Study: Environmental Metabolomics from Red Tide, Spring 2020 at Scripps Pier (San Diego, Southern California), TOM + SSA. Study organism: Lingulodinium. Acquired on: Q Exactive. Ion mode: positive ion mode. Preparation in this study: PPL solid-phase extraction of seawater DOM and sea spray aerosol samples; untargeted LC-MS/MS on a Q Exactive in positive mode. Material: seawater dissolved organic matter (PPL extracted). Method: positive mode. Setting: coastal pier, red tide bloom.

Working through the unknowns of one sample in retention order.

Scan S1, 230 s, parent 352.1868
84.045 [43] [C4H6NO+] 84.081 [64] [C5H10N+] 86.097 [226] [C5H12N+] 87.056 [85] [C3H7N2O+] 110.072 [46] [C5H8N3+] 114.092 [108] [C6H12NO+] 120.081 [193] [C8H10N+] 129.102 [65] [C6H13N2O+] 132.102 [35] 136.077 [31] 154.084 [70] 159.113 [1000] [C7H15N2O2+] 166.086 [117] [C9H12NO2+] 187.108 [201] [C8H15N2O3+] 239.137 [255]
C17H26N3O5+; most likely C17H25N3O5 as [M+H]+. No structure assigned. Confidence 0.99.
Structure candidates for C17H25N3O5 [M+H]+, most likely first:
- Ser-Val-Phe, CC(C)C(NC(=O)C(N)CO)C(=O)NC(Cc1ccccc1)C(=O)O 0.24
- Val-Ser-Phe, CC(C)C(N)C(=O)NC(CO)C(=O)NC(Cc1ccccc1)C(=O)O 0.04
- not listed 0.72

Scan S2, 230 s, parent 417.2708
84.045 [57] [C4H6NO+] 84.081 [76] [C5H10N+] 86.097 [1000] [C5H12N+] 101.071 [100] [C4H9N2O+] 102.055 [35] 110.072 [34] 120.081 [67] [C8H10N+] 127.087 [35] 129.102 [130] [C6H13N2O+] 132.102 [84] [C6H14NO2+] 142.123 [32] 143.118 [133] [C7H15N2O+] 155.082 [56] [C7H11N2O2+] 157.097 [35] 171.113 [31] 183.113 [44] [C9H15N2O2+] 187.144 [804] [C9H19N2O2+] 189.123 [60] [C8H17N2O3+] 197.129 [51] [C10H17N2O2+] 201.124 [58] [C9H17N2O3+] 203.139 [348] [C9H19N2O3+] 215.139 [413] [C10H19N2O3+] 229.118 [85] [C10H17N2O4+] 243.134 [56] [C11H19N2O4+] 286.139 [35] 328.223 [44] [C16H30N3O4+ loss of C3H7NO2]
C19H37N4O6+; most likely C19H36N4O6 as [M+H]+. No structure assigned. Confidence 0.75.

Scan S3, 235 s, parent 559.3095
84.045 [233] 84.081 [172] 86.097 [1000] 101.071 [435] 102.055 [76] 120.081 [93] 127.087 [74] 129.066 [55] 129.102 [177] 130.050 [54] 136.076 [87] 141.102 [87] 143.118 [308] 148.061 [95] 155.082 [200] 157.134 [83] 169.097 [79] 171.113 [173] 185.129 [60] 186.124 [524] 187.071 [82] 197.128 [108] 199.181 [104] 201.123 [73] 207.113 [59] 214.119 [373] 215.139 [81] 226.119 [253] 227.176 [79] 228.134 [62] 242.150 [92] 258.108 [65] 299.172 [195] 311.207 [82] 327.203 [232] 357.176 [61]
By mass alone: 143.118 C7H15N2O+, 136.076 C8H10NO+, 130.050 C5H8NO3+, 129.102 C6H13N2O+, 129.066 C5H9N2O2+, 127.087 C6H11N2O+, 120.081 C8H10N+, 102.055 C4H8NO2+, 101.071 C4H9N2O+, 86.097 C5H12N+, 84.081 C5H10N+, 84.045 C4H6NO+.

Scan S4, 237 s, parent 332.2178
86.097 [287] [C5H12N+] 87.056 [66] [C3H7N2O+] 128.107 [69] [C7H14NO+] 132.102 [31] 173.128 [1000] [C8H17N2O2+] 201.123 [164] [C9H17N2O3+]
[M+H]+ of C15H29N3O5; a weak lead is Ser-Ile-Leu, CCC(C)C(NC(=O)C(N)CO)C(=O)NC(CC(C)C)C(=O)O or something close to it. Class: Carboxylic acids and derivatives. Confidence 0.51.
Structure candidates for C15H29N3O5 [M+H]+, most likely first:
- Ser-Ile-Ile, CCC(C)C(NC(=O)C(NC(=O)C(N)CO)C(C)CC)C(=O)O 0.16
- Ser-Ile-Leu, CCC(C)C(NC(=O)C(N)CO)C(=O)NC(CC(C)C)C(=O)O 0.10
- Ser-Leu-Leu, CC(C)CC(NC(=O)C(CC(C)C)NC(=O)C(N)CO)C(=O)O 0.04
- Ser-Leu-Ile, CCC(C)C(NC(=O)C(CC(C)C)NC(=O)C(N)CO)C(=O)O 0.04
- not listed 0.66

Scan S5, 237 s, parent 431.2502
84.045 [62] [C4H6NO+] 84.081 [80] [C5H10N+] 86.097 [1000] [C5H12N+] 102.055 [60] [C4H8NO2+] 104.053 [41] 110.072 [58] [C5H8N3+] 116.071 [35] 120.081 [109] [C8H10N+] 129.102 [83] [C6H13N2O+] 132.102 [79] [C6H14NO2+] 136.076 [37] 141.102 [98] [C7H13N2O+] 143.118 [149] [C7H15N2O+] 148.060 [47] [C5H10NO4+] 157.134 [48] [C8H17N2O+] 169.097 [96] [C8H13N2O2+] 171.113 [74] [C8H15N2O2+] 187.072 [36] 187.144 [39] 189.124 [33] 197.128 [36] 201.124 [143] [C9H17N2O3+] 203.139 [50] [C9H19N2O3+] 215.139 [170] [C10H19N2O3+] 229.118 [86] [C10H17N2O4+] 243.134 [102] [C11H19N2O4+] 247.111 [285] 261.144 [94] [C11H21N2O5+] 263.140 [75]
C19H35N4O7+; most likely C19H34N4O7 as [M+H]+. No structure assigned. This scan alone may not settle the call. Confidence 0.78.

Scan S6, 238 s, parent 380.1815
84.081 [46] [C5H10N+] 86.097 [101] [C5H12N+] 120.081 [385] [C8H10N+] 127.087 [108] [C6H11N2O+] 142.086 [125] [C7H12NO2+] 166.086 [164] [C9H12NO2+] 169.097 [69] [C8H13N2O2+] 187.108 [1000] [C8H15N2O3+] 201.124 [33] 215.103 [153] [C9H15N2O4+] 263.102 [32]
Likely Asp-Val-Phe, CC(C)C(NC(=O)C(N)CC(=O)O)C(=O)NC(Cc1ccccc1)C(=O)O or a close isomer (C18H25N3O6, [M+H]+). Class: Polypeptides. Confidence 0.72.
Structure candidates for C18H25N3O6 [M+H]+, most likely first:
- Asp-Val-Phe, CC(C)C(NC(=O)C(N)CC(=O)O)C(=O)NC(Cc1ccccc1)C(=O)O 0.72
- not listed 0.28

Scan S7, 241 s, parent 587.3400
84.045 [135] [C4H6NO+] 84.081 [224] [C5H10N+] 86.097 [1000] [C5H12N+] 102.055 [115] [C4H8NO2+] 110.072 [73] [C5H8N3+] 115.087 [69] [C5H11N2O+] 120.081 [91] [C8H10N+] 129.102 [199] [C6H13N2O+] 132.102 [103] [C6H14NO2+] 136.076 [88] [C8H10NO+] 143.082 [70] [C6H11N2O2+] 143.118 [121] [C7H15N2O+] 155.082 [73] [C7H11N2O2+] 157.134 [177] [C8H17N2O+] 169.134 [225] [C9H17N2O+] 171.113 [116] [C8H15N2O2+] 173.092 [102] [C7H13N2O3+] 183.149 [62] [C10H19N2O+] 185.129 [261] [C9H17N2O2+] 185.164 [87] [C10H21N2O+] 187.108 [62] [C8H15N2O3+] 197.129 [197] [C10H17N2O2+] 199.181 [80] [C11H23N2O+] 201.087 [220] [C8H13N2O4+] 201.123 [181] [C9H17N2O3+] 203.139 [75] [C9H19N2O3+] 211.144 [69] [C11H19N2O2+] 215.139 [76] [C10H19N2O3+] 229.118 [137] [C10H17N2O4+] 256.165 [128] [C12H22N3O3+] 272.124 [113] [C11H18N3O5+] 286.140 [163] [C12H20N3O5+] 314.171 [88] [C14H24N3O5+] 328.223 [153] [C16H30N3O4+] 385.208 [140] [C17H29N4O6+] 587.333 [78]
Best ion formula, uncertain: C26H47N6O9+. Confidence 0.54.

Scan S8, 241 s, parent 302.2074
75.056 [104] [C2H7N2O+] 86.097 [431] [C5H12N+] 132.102 [109] [C6H14NO2+] 143.118 [1000] [C7H15N2O+] 171.113 [176] [C8H15N2O2+]
[M+H]+ of C14H27N3O4; a weak lead is Gly-Leu-Ile, CCC(C)C(NC(=O)C(CC(C)C)NC(=O)CN)C(=O)O or something close to it. Confidence 0.50.
Structure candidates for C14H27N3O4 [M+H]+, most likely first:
- Gly-Ile-Ile, CCC(C)C(NC(=O)C(NC(=O)CN)C(C)CC)C(=O)O 0.17
- Gly-Leu-Ile, CCC(C)C(NC(=O)C(CC(C)C)NC(=O)CN)C(=O)O 0.05
- Gly-Ile-Leu, CCC(C)C(NC(=O)CN)C(=O)NC(CC(C)C)C(=O)O 0.04
- not listed 0.74

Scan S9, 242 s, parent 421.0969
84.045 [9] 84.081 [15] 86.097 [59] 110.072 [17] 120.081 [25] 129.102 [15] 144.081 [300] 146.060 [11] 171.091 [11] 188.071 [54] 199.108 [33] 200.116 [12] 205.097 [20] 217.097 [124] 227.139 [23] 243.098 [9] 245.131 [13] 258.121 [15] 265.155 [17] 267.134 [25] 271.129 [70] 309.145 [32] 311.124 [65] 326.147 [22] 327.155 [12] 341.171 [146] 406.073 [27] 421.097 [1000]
By mass alone: 144.081 C10H10N+, 120.081 C8H10N+, 110.072 C5H8N3+, 86.097 C5H12N+.

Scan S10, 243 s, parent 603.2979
84.045 [31] 86.097 [1000] [C5H12N+] 101.071 [70] [C4H9N2O+] 102.055 [35] 129.066 [58] [C5H9N2O2+] 132.102 [79] [C6H14NO2+] 157.134 [58] [C8H17N2O+] 173.092 [47] [C7H13N2O3+] 173.128 [296] [C8H17N2O2+] 185.056 [53] [C7H9N2O4+] 185.128 [53] [C9H17N2O2+] 197.129 [89] [C10H17N2O2+] 201.087 [159] [C8H13N2O4+] 201.123 [302] [C9H17N2O3+] 203.066 [31] 203.139 [53] [C9H19N2O3+] 215.139 [50] [C10H19N2O3+] 229.118 [104] [C10H17N2O4+] 231.061 [72] [C8H11N2O6+] 242.150 [73] [C11H20N3O3+] 247.129 [45] [C10H19N2O5+] 272.160 [117] [C12H22N3O4+] 314.171 [57] [C14H24N3O5+] 344.145 [56] [C14H22N3O7+] 357.176 [39] 383.193 [38] 401.203 [139] 472.201 [31] 514.288 [32]
C25H43N6O11+; most likely C25H42N6O11 as [M+H]+. No structure assigned. Confidence 0.82.

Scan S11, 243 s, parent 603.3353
84.045 [36] 86.097 [1000] [C5H12N+] 101.071 [70] [C4H9N2O+] 102.055 [33] 129.066 [61] [C5H9N2O2+] 129.102 [31] 132.102 [78] [C6H14NO2+] 157.134 [62] [C8H17N2O+] 173.092 [47] [C7H13N2O3+] 173.128 [274] [C8H17N2O2+] 185.056 [48] [C7H9N2O4+] 185.128 [55] [C9H17N2O2+] 197.128 [75] [C10H17N2O2+] 201.087 [151] [C8H13N2O4+] 201.123 [282] [C9H17N2O3+] 203.066 [34] 203.139 [48] [C9H19N2O3+] 215.139 [46] [C10H19N2O3+] 229.118 [99] [C10H17N2O4+] 231.061 [70] [C8H11N2O6+] 242.150 [73] [C11H20N3O3+] 247.129 [34] 272.160 [109] [C12H22N3O4+] 314.171 [52] [C14H24N3O5+] 344.145 [58] [C14H22N3O7+] 357.176 [36] 383.193 [43] 401.203 [126] [C17H29N4O7+] 472.199 [31] 514.287 [31]
Best ion formula, uncertain: C26H47N6O10+. Confidence 0.59.

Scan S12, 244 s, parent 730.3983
84.045 [217] [C4H6NO+] 84.081 [154] [C5H10N+] 86.097 [1000] [C5H12N+] 98.061 [108] [C5H8NO+] 110.072 [104] [C5H8N3+] 120.081 [108] [C8H10N+] 129.102 [193] [C6H13N2O+] 155.081 [161] [C7H11N2O2+] 169.134 [744] [C9H17N2O+] 171.113 [519] [C8H15N2O2+] 181.097 [816] [C9H13N2O2+] 187.108 [316] [C8H15N2O3+] 187.144 [407] [C9H19N2O2+] 197.129 [762] [C10H17N2O2+] 199.108 [746] [C9H15N2O3+] 201.124 [179] [C9H17N2O3+] 205.118 [92] [C8H17N2O4+] 215.103 [145] [C9H15N2O4+] 215.139 [205] [C10H19N2O3+] 229.118 [333] [C10H17N2O4+] 254.150 [164] [C12H20N3O3+] 280.165 [414] [C14H22N3O3+] 294.181 [342] [C15H24N3O3+] 298.176 [500] [C14H24N3O4+] 312.193 [131] 330.166 [207] [C14H24N3O6+] 383.266 [177] 393.250 [113] 411.262 [154] [C20H35N4O5+] 427.218 [698] 498.293 [98] 508.279 [117] 526.287 [572] 597.362 [126] 625.356 [337] [C29H49N6O9+] 730.399 [966] [C32H56N7O12+ precursor]
C32H56N7O12+; most likely C32H55N7O12 as [M+H]+. No structure assigned. Confidence 0.82.

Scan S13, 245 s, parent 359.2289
84.081 [34] 86.097 [965] [C5H12N+] 87.056 [49] [C3H7N2O+] 98.024 [32] 129.102 [38] 132.102 [83] [C6H14NO2+] 138.091 [66] [C8H12NO+] 141.102 [106] [C7H13N2O+] 155.118 [239] [C8H15N2O+] 166.086 [52] [C9H12NO2+] 171.113 [33] 183.113 [276] [C9H15N2O2+] 200.139 [1000] [C9H18N3O2+] 228.134 [219] [C10H18N3O3+] 245.186 [52] [C12H25N2O3+] 283.165 [31] 325.176 [68]
[M+H]+ of C16H30N4O5; a weak lead is Asn-Leu-Ile, CCC(C)C(NC(=O)C(CC(C)C)NC(=O)C(N)CC(N)=O)C(=O)O or something close to it. Class: Polypeptides. Confidence 0.52.

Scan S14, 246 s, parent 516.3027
84.045 [136] [C4H6NO+] 84.081 [220] [C5H10N+] 86.097 [1000] [C5H12N+] 101.071 [56] [C4H9N2O+] 102.055 [105] [C4H8NO2+] 110.072 [263] [C5H8N3+] 116.071 [55] [C5H10NO2+] 120.081 [269] [C8H10N+] 127.087 [57] [C6H11N2O+] 129.102 [273] [C6H13N2O+] 132.102 [132] [C6H14NO2+] 136.076 [64] [C8H10NO+] 143.118 [149] [C7H15N2O+] 156.077 [163] [C6H10N3O2+] 157.098 [90] [C7H13N2O2+] 157.134 [318] [C8H17N2O+] 171.113 [94] [C8H15N2O2+] 173.092 [52] [C7H13N2O3+] 173.129 [125] [C8H17N2O2+] 185.093 [132] [C8H13N2O3+] 185.129 [235] [C9H17N2O2+] 185.165 [105] [C10H21N2O+] 187.108 [80] [C8H15N2O3+] 187.144 [63] [C9H19N2O2+] 197.129 [85] [C10H17N2O2+] 201.087 [79] [C8H13N2O4+] 201.124 [138] [C9H17N2O3+] 213.160 [69] [C11H21N2O2+] 215.103 [151] [C9H15N2O4+] 215.139 [124] [C10H19N2O3+] 219.134 [85] [C9H19N2O4+] 234.124 [112] [C12H16N3O2+] 243.134 [111] [C11H19N2O4+] 286.139 [181] [C12H20N3O5+] 314.170 [106] [C14H24N3O5+] 316.187 [357] [C14H26N3O5+]
C23H42N5O8+; most likely C23H41N5O8 as [M+H]+. No structure assigned. Confidence 0.70.

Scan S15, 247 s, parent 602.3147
84.045 [137] [C4H6NO+] 84.081 [175] [C5H10N+] 86.097 [1000] [C5H12N+] 87.056 [158] [C3H7N2O+] 101.071 [103] [C4H9N2O+] 102.055 [91] [C4H8NO2+] 120.081 [108] [C8H10N+] 127.050 [130] [C5H7N2O2+] 129.102 [236] [C6H13N2O+] 141.066 [219] [C6H9N2O2+] 159.077 [150] [C6H11N2O3+] 172.072 [201] [C6H10N3O3+] 183.113 [94] [C9H15N2O2+] 185.165 [92] [C10H21N2O+] 187.071 [260] [C7H11N2O4+] 200.139 [116] [C9H18N3O2+] 201.124 [235] [C9H17N2O3+] 215.139 [82] [C10H19N2O3+] 227.139 [96] [C11H19N2O3+] 229.118 [177] [C10H17N2O4+] 240.134 [134] [C11H18N3O3+] 243.134 [91] [C11H19N2O4+] 244.093 [115] [C9H14N3O5+] 255.134 [82] [C12H19N2O4+] 285.156 [85] [C12H21N4O4+] 286.140 [128] [C12H20N3O5+] 287.099 [133] 295.104 [133] 313.114 [119] 340.125 [90] 358.135 [176] [C13H20N5O7+] 408.187 [143] 426.198 [184] [C18H28N5O7+] 443.225 [117] [C18H31N6O7+] 454.193 [143] [C19H28N5O8+] 471.219 [224] [C19H31N6O8+]
C25H44N7O10+; most likely C25H43N7O10 as [M+H]+. No structure assigned. Confidence 0.82.

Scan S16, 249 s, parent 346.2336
84.045 [43] [C4H6NO+] 84.081 [61] [C5H10N+] 86.097 [490] [C5H12N+] 101.071 [127] [C4H9N2O+] 120.081 [78] [C8H10N+] 129.102 [52] [C6H13N2O+] 132.102 [46] [C6H14NO2+] 142.123 [71] [C8H16NO+] 143.118 [148] [C7H15N2O+] 187.144 [1000] [C9H19N2O2+] 215.139 [285] [C10H19N2O3+] 233.149 [67] [C10H21N2O4+]
[M+H]+ of C16H31N3O5; a weak lead is Thr-Leu-Ile, CCC(C)C(NC(=O)C(CC(C)C)NC(=O)C(N)C(C)O)C(=O)O or something close to it. Class: Polypeptides. Confidence 0.51.
Structure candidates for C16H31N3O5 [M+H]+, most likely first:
- Thr-Ile-Leu, CCC(C)C(NC(=O)C(N)C(C)O)C(=O)NC(CC(C)C)C(=O)O 0.10
- Thr-Ile-Ile, CCC(C)C(NC(=O)C(NC(=O)C(N)C(C)O)C(C)CC)C(=O)O 0.08
- Thr-Leu-Ile, CCC(C)C(NC(=O)C(CC(C)C)NC(=O)C(N)C(C)O)C(=O)O 0.05
- Thr-Leu-Leu, CC(C)CC(NC(=O)C(CC(C)C)NC(=O)C(N)C(C)O)C(=O)O 0.04
- not listed 0.73
